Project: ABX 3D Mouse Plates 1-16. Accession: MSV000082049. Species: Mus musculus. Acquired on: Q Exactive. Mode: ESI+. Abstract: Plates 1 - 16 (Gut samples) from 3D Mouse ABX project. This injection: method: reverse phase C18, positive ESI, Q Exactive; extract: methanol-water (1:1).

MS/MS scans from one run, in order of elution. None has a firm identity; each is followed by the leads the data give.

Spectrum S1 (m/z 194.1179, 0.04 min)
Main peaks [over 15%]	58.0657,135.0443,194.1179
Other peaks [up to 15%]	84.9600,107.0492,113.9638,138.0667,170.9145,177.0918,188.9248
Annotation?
[M]+ of C11H16NO2; a weak lead is (4-carboxyphenyl)methyl-trimethylazanium, C[N+](C)(C)Cc1ccc(C(=O)O)cc1 or something close to it. Likely class: Benzene and substituted derivatives.
Structure candidates for C11H16NO2 [M]+, most likely first: 39% (4-carboxyphenyl)methyl-trimethylazanium, C[N+](C)(C)Cc1ccc(C(=O)O)cc1; 3% (3-carboxyphenyl)methyl-trimethylazanium, C[N+](C)(C)Cc1cccc(C(=O)O)c1; 58% none of these
Peaks: 58.0657 C3H8N+ (loss of C8H8O2); 107.0492 C7H7O+ (loss of C4H9NO); 135.0443 C8H7O2+ (loss of C3H9N); 194.1179 C11H16NO2+ (precursor)

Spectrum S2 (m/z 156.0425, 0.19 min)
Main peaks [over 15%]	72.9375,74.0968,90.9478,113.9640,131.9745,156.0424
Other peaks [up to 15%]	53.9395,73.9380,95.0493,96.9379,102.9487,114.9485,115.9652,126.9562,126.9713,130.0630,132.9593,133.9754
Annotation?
Reads as inorganic or metal-containing ion. This scan alone may not settle the call.

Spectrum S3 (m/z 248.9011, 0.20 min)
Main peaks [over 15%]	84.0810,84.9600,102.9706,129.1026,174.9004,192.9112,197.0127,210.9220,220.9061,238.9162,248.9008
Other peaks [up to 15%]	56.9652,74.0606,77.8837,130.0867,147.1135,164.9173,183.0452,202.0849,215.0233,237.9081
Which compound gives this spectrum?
Neutral losses: CO to 220.9061, C2H2O3 to 174.9004. No formula scored well. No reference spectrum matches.

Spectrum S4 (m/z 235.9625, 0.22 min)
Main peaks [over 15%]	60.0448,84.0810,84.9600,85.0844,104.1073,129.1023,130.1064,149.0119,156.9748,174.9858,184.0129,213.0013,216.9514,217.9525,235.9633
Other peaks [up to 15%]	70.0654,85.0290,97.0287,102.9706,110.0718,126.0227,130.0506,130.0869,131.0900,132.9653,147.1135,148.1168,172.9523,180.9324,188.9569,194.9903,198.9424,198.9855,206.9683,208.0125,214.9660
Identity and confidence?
Reads as inorganic or metal-containing ion. This scan alone may not settle the call.

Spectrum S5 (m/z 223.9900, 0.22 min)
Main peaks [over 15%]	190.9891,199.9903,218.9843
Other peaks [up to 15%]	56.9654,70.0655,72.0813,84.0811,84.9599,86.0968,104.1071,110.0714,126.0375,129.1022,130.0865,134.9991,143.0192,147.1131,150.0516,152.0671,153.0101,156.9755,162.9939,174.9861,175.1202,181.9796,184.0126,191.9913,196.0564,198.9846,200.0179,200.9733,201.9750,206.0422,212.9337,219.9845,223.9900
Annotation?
Reads as metal adduct ion.

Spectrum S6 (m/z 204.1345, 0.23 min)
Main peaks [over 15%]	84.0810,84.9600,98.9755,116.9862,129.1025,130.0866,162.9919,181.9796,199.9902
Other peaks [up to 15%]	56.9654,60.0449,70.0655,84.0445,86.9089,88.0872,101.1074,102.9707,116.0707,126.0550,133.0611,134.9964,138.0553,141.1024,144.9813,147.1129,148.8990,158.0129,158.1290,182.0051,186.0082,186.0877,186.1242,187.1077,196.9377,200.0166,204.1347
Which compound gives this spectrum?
Likely formula C8H17N3O3 ([M+H]+, ion C8H18N3O3+). Likely class: Carboxylic acids and derivatives.
Structure candidates for C8H17N3O3 [M+H]+, most likely first: 46% GK dipeptide, NCCCCC(NC(=O)CN)C(=O)O; 4% lysylglycine, NCCCCC(N)C(=O)NCC(=O)O; 50% none of these
Peaks: 60.0449 C2H6NO+ (loss of C6H12N2O2); 70.0655 C4H8N+ (loss of C4H10N2O3); 84.0445 C4H6NO+ (loss of C4H12N2O2); 84.0810 C5H10N+ (loss of C3H8N2O3); 88.0872 C3H10N3+ (loss of C5H8O3); 101.1074 C5H13N2+ (loss of C3H5NO3); 116.0707 C5H10NO2+ (loss of C3H8N2O); 129.1025 C6H13N2O+ (loss of C2H5NO2); 130.0866 C6H12NO2+ (loss of C2H6N2O); 133.0611 C4H9N2O3+ (loss of C4H9N); 141.1024 C7H13N2O+ (loss of CH5NO2); 147.1129 C6H15N2O2+ (loss of C2H3NO); 187.1077 C8H15N2O3+ (loss of NH3); 204.1347 C8H18N3O3+ (precursor)

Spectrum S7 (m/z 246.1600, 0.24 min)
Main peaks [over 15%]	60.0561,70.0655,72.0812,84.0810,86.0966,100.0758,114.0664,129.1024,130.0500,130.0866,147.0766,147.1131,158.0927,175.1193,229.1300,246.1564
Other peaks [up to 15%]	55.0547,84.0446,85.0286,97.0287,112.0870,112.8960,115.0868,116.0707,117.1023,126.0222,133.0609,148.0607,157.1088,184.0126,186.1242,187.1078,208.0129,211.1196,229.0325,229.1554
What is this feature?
Fragments with one fitting formula: 115.0868 C5H11N2O+, 114.0664 C4H8N3O+, 112.0870 C5H10N3+, 100.0758 C5H10NO+, 86.0966 C5H12N+, 84.0810 C5H10N+, 84.0446 C4H6NO+, 72.0812 C4H10N+, 70.0655 C4H8N+. Commonly read as 86.0966 (leucine or isoleucine immonium), 84.0810 (lysine or pipecolate immonium), 70.0655 (proline immonium), though other structures fit. No formula scored well. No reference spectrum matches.

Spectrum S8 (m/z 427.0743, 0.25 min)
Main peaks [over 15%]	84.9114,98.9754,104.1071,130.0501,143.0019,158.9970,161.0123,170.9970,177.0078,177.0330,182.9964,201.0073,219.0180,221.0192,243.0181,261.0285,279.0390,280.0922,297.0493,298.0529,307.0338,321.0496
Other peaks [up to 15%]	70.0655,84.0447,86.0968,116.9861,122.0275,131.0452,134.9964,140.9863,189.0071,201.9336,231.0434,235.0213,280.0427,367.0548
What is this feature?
Fragments with one fitting formula: 130.0501 C5H8NO3+, 104.1071 C5H14NO+, 86.0968 C5H12N+, 84.0447 C4H6NO+. Commonly read as 104.1071 (choline), though other structures fit. No formula scored well. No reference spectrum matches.

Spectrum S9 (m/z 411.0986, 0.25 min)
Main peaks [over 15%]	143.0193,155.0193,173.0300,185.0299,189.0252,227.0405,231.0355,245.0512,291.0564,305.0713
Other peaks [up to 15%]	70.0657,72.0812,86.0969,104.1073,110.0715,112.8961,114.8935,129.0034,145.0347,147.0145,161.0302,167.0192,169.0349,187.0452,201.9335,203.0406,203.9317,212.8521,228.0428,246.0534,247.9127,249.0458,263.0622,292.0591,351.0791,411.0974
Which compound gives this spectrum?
Neutral losses: C6H10O5 to 249.0458, C6H12O6 to 231.0355. Fragments with one fitting formula: 110.0715 C5H8N3+, 104.1073 C5H14NO+, 86.0969 C5H12N+, 72.0812 C4H10N+, 70.0657 C4H8N+. No formula scored well. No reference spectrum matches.

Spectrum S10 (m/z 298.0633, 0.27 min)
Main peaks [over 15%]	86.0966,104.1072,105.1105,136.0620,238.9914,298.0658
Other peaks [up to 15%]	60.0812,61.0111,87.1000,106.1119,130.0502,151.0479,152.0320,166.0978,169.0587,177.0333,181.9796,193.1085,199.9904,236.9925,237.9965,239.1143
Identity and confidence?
Fragments with one fitting formula: 86.0966 C5H12N+. Commonly read as 86.0966 (leucine or isoleucine immonium), though other structures fit. No formula scored well. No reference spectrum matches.

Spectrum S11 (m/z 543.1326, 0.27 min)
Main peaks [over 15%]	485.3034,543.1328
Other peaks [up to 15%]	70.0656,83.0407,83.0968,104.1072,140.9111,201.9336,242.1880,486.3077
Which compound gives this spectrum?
The ion is C21H28NaO15+. This scan alone may not settle the call.

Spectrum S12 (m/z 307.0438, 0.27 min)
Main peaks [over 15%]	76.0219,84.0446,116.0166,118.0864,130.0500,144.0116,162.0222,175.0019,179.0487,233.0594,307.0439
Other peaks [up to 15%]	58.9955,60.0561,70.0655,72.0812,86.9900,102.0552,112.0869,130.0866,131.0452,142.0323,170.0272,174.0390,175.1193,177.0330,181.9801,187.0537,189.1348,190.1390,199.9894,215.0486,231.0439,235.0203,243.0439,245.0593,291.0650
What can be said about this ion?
Neutral losses: C5H8O4 to 175.0019. Fragments with one fitting formula: 130.0500 C5H8NO3+, 84.0446 C4H6NO+, 70.0655 C4H8N+. Commonly read as 84.0446 (glutamate or glutamine fragment), though other structures fit. No formula scored well. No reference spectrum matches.

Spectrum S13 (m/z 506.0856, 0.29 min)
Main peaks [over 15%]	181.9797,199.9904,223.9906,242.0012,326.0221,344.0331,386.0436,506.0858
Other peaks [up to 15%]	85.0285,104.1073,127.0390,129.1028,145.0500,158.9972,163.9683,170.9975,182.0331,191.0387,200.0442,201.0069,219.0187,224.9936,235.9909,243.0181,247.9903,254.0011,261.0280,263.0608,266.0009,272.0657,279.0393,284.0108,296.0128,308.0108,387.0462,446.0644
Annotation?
Neutral losses: C2H4O2 to 446.0644, C6H10O5 to 344.0331, C6H12O6 to 326.0221, C12H20O10 to 181.9797. Fragments with one fitting formula: 104.1073 C5H14NO+. No formula scored well. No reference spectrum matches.

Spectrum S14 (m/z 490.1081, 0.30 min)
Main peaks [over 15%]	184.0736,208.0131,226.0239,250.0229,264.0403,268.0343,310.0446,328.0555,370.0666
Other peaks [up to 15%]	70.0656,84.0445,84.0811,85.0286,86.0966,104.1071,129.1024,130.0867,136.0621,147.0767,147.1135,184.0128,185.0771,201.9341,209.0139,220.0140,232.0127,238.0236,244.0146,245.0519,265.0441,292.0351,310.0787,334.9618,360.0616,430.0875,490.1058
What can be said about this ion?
Neutral losses: C6H10O5 to 328.0555, C6H12O6 to 310.0446. Fragments with one fitting formula: 147.1135 C6H15N2O2+, 136.0621 C5H6N5+, 129.1024 C6H13N2O+, 104.1071 C5H14NO+, 86.0966 C5H12N+, 84.0811 C5H10N+. No formula scored well. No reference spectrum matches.

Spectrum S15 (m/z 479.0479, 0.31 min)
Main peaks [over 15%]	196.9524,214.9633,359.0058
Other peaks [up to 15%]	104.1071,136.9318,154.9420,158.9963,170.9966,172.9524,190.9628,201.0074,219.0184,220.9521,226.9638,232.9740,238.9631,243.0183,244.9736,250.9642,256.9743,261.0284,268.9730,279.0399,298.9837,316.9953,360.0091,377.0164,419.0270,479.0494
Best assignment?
Reads as inorganic or metal-containing ion. This scan alone may not settle the call.
